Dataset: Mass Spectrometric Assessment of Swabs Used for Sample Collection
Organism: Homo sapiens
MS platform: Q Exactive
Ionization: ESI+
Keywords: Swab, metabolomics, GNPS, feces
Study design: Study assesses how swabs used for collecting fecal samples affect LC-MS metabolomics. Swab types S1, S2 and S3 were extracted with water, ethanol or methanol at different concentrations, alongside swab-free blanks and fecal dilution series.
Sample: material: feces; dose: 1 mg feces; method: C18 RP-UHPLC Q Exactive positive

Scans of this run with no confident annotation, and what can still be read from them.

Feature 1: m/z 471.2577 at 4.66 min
Dominant [over 50%]: 125.096 [C8H13O+]	181.122 [C11H17O2+]	227.128 [C12H19O4+]
Major [15 to 50%]: 55.055 [C4H7+]	67.055 [C5H7+]	81.070 [C6H9+]	83.086 [C6H11+]	93.070 [C7H9+]	97.101 [C7H13+]	107.085 [C8H11+]	109.101 [C8H13+]	111.044 [C6H7O2+]	121.101 [C9H13+]	135.117 [C10H15+]	145.101 [C11H13+]	153.127 [C10H17O+]	163.112 [C11H15O+]	189.112 [C9H17O4+]	191.107 [C12H15O2+]	283.154 [C15H23O5+]	453.247 [C24H37O8+ (H2O lost)]	471.259 [C24H39O9+ precursor]
Result: C24H39O9+; most likely C24H38O9 as [M+H]+. No structure assigned. Estimated probability 0.76.

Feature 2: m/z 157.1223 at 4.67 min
Dominant [over 50%]: 69.070 [C5H9+ (C4H8O2 lost)]	83.049 [C5H7O+ (C4H10O lost)]	139.112 [C9H15O+ (H2O lost)]
Major [15 to 50%]: 55.055 [C4H7+]	56.965	67.055 [C5H7+ (C4H10O2 lost)]	71.086 [C5H11+ (C4H6O2 lost)]	79.054 [C6H7+ (C3H10O2 lost)]	81.070 [C6H9+ (C3H8O2 lost)]	93.070 [C7H9+ (C2H8O2 lost)]	95.085 [C7H11+ (C2H6O2 lost)]	97.065 [C6H9O+ (C3H8O lost)]	97.101 [C7H13+ (C2H4O2 lost)]	115.964	121.101 [C9H13+ (2 H2O lost)]	125.003	157.122 [C9H17O2+ precursor]
Minor [4 to 15%]: 57.070 [C4H9+]	97.008	99.080 [C6H11O+ (C3H6O lost)]	102.091	106.992
Result: C9H17O2+; most likely C9H16O2 as [M+H]+. No structure assigned. Estimated probability 0.71.
Possible structures for C9H16O2 [M+H]+ (probability): 0.10 Delta-nonalactone, CCCCC1CCCC(=O)O1; 0.90 not listed

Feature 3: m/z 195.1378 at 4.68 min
Dominant [over 50%]: 81.070 [C6H9+]	93.070 [C7H9+]	113.964	131.974	135.044
Major [15 to 50%]: 57.070 [C4H9+]	67.055 [C5H7+]	69.070 [C5H9+]	72.937	79.054 [C6H7+]	85.065 [C5H9O+]	89.060	91.054 [C7H7+]	95.086 [C7H11+]	107.086 [C8H11+ (C4H8O2 lost)]	121.101 [C9H13+ (C3H6O2 lost)]	131.085 [C10H11+ (C2H8O2 lost)]	133.101 [C10H13+ (C2H6O2 lost)]	135.117 [C10H15+ (C2H4O2 lost)]	149.133 [C11H17+ (CH2O2 lost)]	159.117 [C12H15+ (2 H2O lost)]	195.138 [C12H19O2+ precursor]
Result: Ion formula C12H19O2+; adduct and structure open. Estimated probability 1.00.

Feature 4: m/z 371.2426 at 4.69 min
Dominant [over 50%]: 67.055 [C5H7+]	97.101 [C7H13+]	109.101 [C8H13+]	125.096 [C8H13O+]	371.243 [C20H35O6+ precursor]
Major [15 to 50%]: 55.055 [C4H7+]	79.054 [C6H7+]	81.070 [C6H9+]	83.086 [C6H11+]	95.085 [C7H11+]	99.044 [C5H7O2+]	107.085 [C8H11+]	119.085 [C9H11+]	155.107 [C9H15O2+]	173.117 [C9H17O3+]	199.133 [C11H19O3+]	229.143 [C12H21O4+]
Minor [4 to 15%]: 57.034 [C3H5O+]	69.070 [C5H9+]	93.070 [C7H9+]	99.081 [C6H11O+]	279.196 [C17H27O3+ (C3H8O3 lost)]
Result: C20H35O6+; most likely C20H34O6 as [M+H]+. No structure assigned. A better scan would help confirm this. Estimated probability 0.75.

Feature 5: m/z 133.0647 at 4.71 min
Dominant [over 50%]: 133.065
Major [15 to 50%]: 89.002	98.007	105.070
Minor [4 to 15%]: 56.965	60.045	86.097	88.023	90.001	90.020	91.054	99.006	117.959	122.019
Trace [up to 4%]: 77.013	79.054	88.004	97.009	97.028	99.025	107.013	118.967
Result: Losses from the precursor: CO to 105.070, C2H2O to 91.054. Low-mass fragments fit 105.070 C8H9+, 91.054 C7H7+, 86.097 C5H12N+, 79.054 C6H7+. Commonly read as 86.097 (leucine or isoleucine immonium), though other structures fit.

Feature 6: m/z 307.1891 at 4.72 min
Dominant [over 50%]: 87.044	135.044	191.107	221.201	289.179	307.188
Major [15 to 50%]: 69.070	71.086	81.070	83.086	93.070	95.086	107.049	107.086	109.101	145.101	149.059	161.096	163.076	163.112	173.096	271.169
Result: Losses from the precursor: H2O to 289.179, 2 H2O to 271.169. Low-mass fragments fit 163.112 C11H15O+, 145.101 C11H13+, 109.101 C8H13+, 107.086 C8H11+, 107.049 C7H7O+, 95.086 C7H11+, 93.070 C7H9+, 87.044 C4H7O2+, 83.086 C6H11+, 81.070 C6H9+, 71.086 C5H11+, 69.070 C5H9+.

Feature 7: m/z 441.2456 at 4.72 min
Dominant [over 50%]: 441.246 [C21H38NaO8+ precursor]
Major [15 to 50%]: 95.049 [C6H7O+]	117.070 [C9H9+]	143.086 [C11H11+]	201.127 [C14H17O+]
Minor [4 to 15%]: 71.049 [C4H7O+]	81.070 [C6H9+]	91.054 [C7H7+]	93.070 [C7H9+]	95.086 [C7H11+]	99.044 [C5H7O2+]	107.086 [C8H11+]	109.065 [C7H9O+]	109.101 [C8H13+]	119.086 [C9H11+]	121.065 [C8H9O+]	125.096 [C8H13O+]	131.086 [C10H11+]	133.101 [C10H13+]	151.075 [C9H11O2+]	157.101 [C12H13+]	159.117 [C12H15+]
Result: Best ion formula, uncertain: C21H38NaO8+. Another ion of the same compound would help confirm this. Estimated probability 0.72.

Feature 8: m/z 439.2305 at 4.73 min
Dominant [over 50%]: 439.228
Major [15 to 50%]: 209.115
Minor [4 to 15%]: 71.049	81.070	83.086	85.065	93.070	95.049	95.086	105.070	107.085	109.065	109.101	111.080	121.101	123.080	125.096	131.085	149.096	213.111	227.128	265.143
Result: Candidate ion formulas, none certain: C21H36NaO8+ (score 0.18, explains 100%). Low-mass fragments fit 149.096 C10H13O+, 131.085 C10H11+, 121.101 C9H13+, 109.101 C8H13+, 107.085 C8H11+, 105.070 C8H9+, 95.086 C7H11+, 93.070 C7H9+, 83.086 C6H11+, 81.070 C6H9+, 71.049 C4H7O+.

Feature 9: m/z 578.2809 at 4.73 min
Dominant [over 50%]: 95.049 [C6H7O+]	143.086 [C11H11+]	201.127 [C14H17O+]
Major [15 to 50%]: 81.070 [C6H9+]	117.070 [C9H9+]	131.086 [C10H11+]	159.117 [C12H15+]	183.117 [C14H15+]	261.149 [C16H21O3+]
Minor [4 to 15%]: 83.049 [C5H7O+]	91.054 [C7H7+]	93.070 [C7H9+]	105.070 [C8H9+]	119.085 [C9H11+]	121.065 [C8H9O+]	125.096 [C8H13O+]	129.070 [C10H9+]	147.081 [C10H11O+]	155.086 [C12H11+]	157.101 [C12H13+]	227.128 [C12H19O4+]	321.170 [C18H25O5+]
Result: C26H44NO13+; most likely C26H40O13 as [M+NH4]+. No structure assigned. Estimated probability 0.88.

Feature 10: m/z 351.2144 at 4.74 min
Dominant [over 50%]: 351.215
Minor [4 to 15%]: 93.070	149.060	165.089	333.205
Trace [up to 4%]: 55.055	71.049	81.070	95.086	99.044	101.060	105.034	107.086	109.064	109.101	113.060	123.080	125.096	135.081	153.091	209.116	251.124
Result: Losses from the precursor: H2O to 333.205. Low-mass fragments fit 135.081 C9H11O+, 109.101 C8H13+, 107.086 C8H11+, 95.086 C7H11+, 93.070 C7H9+, 81.070 C6H9+, 71.049 C4H7O+, 55.055 C4H7+.

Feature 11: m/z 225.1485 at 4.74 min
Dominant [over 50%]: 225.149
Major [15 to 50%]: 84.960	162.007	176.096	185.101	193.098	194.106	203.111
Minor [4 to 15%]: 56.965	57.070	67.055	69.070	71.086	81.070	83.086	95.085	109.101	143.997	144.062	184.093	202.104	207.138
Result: Best ion formula, uncertain: C13H21O3+. Some main peaks are unassigned, so the spectrum may be mixed.

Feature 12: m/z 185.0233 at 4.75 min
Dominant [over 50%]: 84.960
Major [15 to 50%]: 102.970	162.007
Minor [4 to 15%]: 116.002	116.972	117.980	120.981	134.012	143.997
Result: Probably not a sample metabolite as such: calcium adduct ion, CaC5H9N2O3+. Estimated probability 0.93.

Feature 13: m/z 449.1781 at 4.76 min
Dominant [over 50%]: 449.178 [C21H30NaO9+ precursor]
Major [15 to 50%]: 333.094 [C15H18NaO7+]
Trace [up to 4%]: 55.055 [C4H7+]	71.049 [C4H7O+]	81.070 [C6H9+]	93.070 [C7H9+]	97.065 [C6H9O+]	99.044 [C5H7O2+]	105.070 [C8H9+]	107.086 [C8H11+]	109.065 [C7H9O+]	109.101 [C8H13+]	123.081 [C8H11O+]	125.096 [C8H13O+]	133.101 [C10H13+]	135.080 [C9H11O+]	165.091 [C10H13O2+]	193.121 [C10H18NaO2+]	227.128 [C12H19O4+]	233.078 [C11H14NaO4+]	233.115 [C12H18NaO3+]	249.147 [C13H22NaO3+]
Result: Best ion formula, uncertain: C21H30NaO9+. Estimated probability 0.84.

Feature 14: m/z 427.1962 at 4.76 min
Dominant [over 50%]: 149.060 [C9H9O2+]
Major [15 to 50%]: 59.050 [C3H7O+]	105.034 [C7H5O+]	163.076 [C10H11O2+]	205.050 [C11H9O4+]
Minor [4 to 15%]: 81.070 [C6H9+]	83.086 [C6H11+]	93.070 [C7H9+]	95.086 [C7H11+]	99.044 [C5H7O2+]	101.023 [C4H5O3+]	107.085 [C8H11+]	109.101 [C8H13+]	119.086 [C9H11+]	123.044 [C7H7O2+]	125.096 [C8H13O+]	133.101 [C10H13+]	137.096 [C9H13O+]	145.049 [C6H9O4+]	159.065 [C7H11O4+]	193.086 [C11H13O3+]	357.097
Result: Best ion formula, uncertain: C21H31O9+. Another ion of the same compound would help confirm this. Estimated probability 0.68.

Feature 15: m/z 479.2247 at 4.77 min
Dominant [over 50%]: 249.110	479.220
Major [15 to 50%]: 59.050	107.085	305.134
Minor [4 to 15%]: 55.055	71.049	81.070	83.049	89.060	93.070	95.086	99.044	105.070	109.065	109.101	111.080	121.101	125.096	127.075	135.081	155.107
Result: Candidate ion formulas, none certain: C20H35N2O11+ (score 0.15, explains 100%). Low-mass fragments fit 135.081 C9H11O+, 125.096 C8H13O+, 121.101 C9H13+, 109.101 C8H13+, 107.085 C8H11+, 105.070 C8H9+, 95.086 C7H11+, 93.070 C7H9+, 89.060 C4H9O2+, 83.049 C5H7O+, 81.070 C6H9+, 71.049 C4H7O+, 59.050 C3H7O+, 55.055 C4H7+.

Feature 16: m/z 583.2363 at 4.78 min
Dominant [over 50%]: 143.086 [C11H11+]	523.214 [C24H36NaO11+ (C2H4O2 lost)]	583.237 [C26H40NaO13+ precursor]
Major [15 to 50%]: 81.070 [C6H9+]	83.049 [C5H7O+]	91.054 [C7H7+]	95.049 [C6H7O+]	105.070 [C8H9+]	107.086 [C8H11+]	117.070 [C9H9+]	155.085 [C12H11+]	157.102 [C12H13+]	159.117 [C12H15+]	201.128 [C14H17O+]	343.151 [C18H24NaO5+]	403.173 [C20H28NaO7+]	463.194
Minor [4 to 15%]: 99.044 [C5H7O2+]	123.042 [C5H8NaO2+]	141.070 [C11H9+]	147.081 [C10H11O+]	183.117 [C14H15+]
Result: Best ion formula, uncertain: C26H40NaO13+. Estimated probability 0.74.

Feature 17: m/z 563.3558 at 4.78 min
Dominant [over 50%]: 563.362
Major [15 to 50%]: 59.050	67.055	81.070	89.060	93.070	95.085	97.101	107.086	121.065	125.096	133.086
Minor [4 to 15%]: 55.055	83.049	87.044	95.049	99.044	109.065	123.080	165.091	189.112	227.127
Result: Candidate ion formulas, none certain: C32H51O8+ (score 0.40, explains 100%). Low-mass fragments fit 107.086 C8H11+, 97.101 C7H13+, 95.085 C7H11+, 93.070 C7H9+, 89.060 C4H9O2+, 87.044 C4H7O2+, 83.049 C5H7O+, 81.070 C6H9+, 67.055 C5H7+, 59.050 C3H7O+, 55.055 C4H7+. Commonly read as 89.060 (polyethylene glycol unit), though other structures fit.

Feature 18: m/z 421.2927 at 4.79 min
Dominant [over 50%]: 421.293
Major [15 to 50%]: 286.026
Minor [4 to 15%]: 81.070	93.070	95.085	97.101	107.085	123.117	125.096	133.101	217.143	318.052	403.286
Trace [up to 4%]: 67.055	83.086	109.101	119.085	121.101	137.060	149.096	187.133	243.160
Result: Low-mass fragments fit 149.096 C10H13O+, 133.101 C10H13+, 123.117 C9H15+, 121.101 C9H13+, 119.085 C9H11+, 109.101 C8H13+, 107.085 C8H11+, 97.101 C7H13+, 95.085 C7H11+, 93.070 C7H9+, 83.086 C6H11+, 81.070 C6H9+, 67.055 C5H7+.

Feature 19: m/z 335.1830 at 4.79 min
Dominant [over 50%]: 335.182 [C17H28NaO5+ precursor]
Major [15 to 50%]: 95.086 [C7H11+]
Minor [4 to 15%]: 81.070 [C6H9+]	93.070 [C7H9+]	107.086 [C8H11+]	109.101 [C8H13+]	125.096 [C8H13O+]
Trace [up to 4%]: 67.054 [C5H7+]	71.049 [C4H7O+]	83.086 [C6H11+]	99.044 [C5H7O2+]	105.070 [C8H9+]	109.065 [C7H9O+]	111.080 [C7H11O+]	121.102 [C9H13+]	127.075 [C7H11O2+]	133.101 [C10H13+]	135.081 [C9H11O+]	145.101 [C11H13+]	271.122	317.211	318.207
Result: Best ion formula, uncertain: C17H28NaO5+. Another ion of the same compound would help confirm this. Estimated probability 0.56.

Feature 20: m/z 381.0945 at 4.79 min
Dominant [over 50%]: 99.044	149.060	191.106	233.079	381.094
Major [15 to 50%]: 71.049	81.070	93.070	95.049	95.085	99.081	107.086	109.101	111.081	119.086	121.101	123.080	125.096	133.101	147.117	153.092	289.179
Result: Candidate ion formulas, none certain: C14H22O10P+ (score 0.46, explains 95%); C19H18NaO7+ (score 0.09, explains 95%). Low-mass fragments fit 147.117 C11H15+, 133.101 C10H13+, 121.101 C9H13+, 119.086 C9H11+, 109.101 C8H13+, 107.086 C8H11+, 99.081 C6H11O+, 95.085 C7H11+, 93.070 C7H9+, 81.070 C6H9+, 71.049 C4H7O+.

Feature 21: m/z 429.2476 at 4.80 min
Dominant [over 50%]: 97.101	121.101	125.096	133.065	139.112	429.245
Major [15 to 50%]: 55.055	67.055	69.070	79.054	81.070	83.086	93.070	95.085	107.086	189.112	203.128	227.128	241.143	295.226	377.269	395.280
Result: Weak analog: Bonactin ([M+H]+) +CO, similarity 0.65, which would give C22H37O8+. Candidate ion formulas, none certain: C22H37O8+ (score 0.88, explains 93%). If C22H37O8+: main product ions: 295.226 C18H31O3+, 241.143 C13H21O4+, 227.128 C12H19O4+, 203.128 C10H19O4+, 189.112 C9H17O4+, 139.112 C9H15O+, 133.065 C9H9O+, 125.096 C8H13O+, 121.101 C9H13+, 107.086 C8H11+, 97.101 C7H13+, 95.085 C7H11+, 93.070 C7H9+, 83.086 C6H11+, 81.070 C6H9+, 79.054 C6H7+, 69.070 C5H9+, 67.055 C5H7+, 55.055 C4H7+.

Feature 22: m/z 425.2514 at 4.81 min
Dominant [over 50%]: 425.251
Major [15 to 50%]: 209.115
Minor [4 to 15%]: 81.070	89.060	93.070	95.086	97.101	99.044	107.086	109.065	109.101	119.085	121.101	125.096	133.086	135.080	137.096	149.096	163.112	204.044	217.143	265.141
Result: Low-mass fragments fit 121.101 C9H13+, 119.085 C9H11+, 109.101 C8H13+, 107.086 C8H11+, 97.101 C7H13+, 95.086 C7H11+, 93.070 C7H9+, 89.060 C4H9O2+, 81.070 C6H9+. Commonly read as 89.060 (polyethylene glycol unit), though other structures fit.
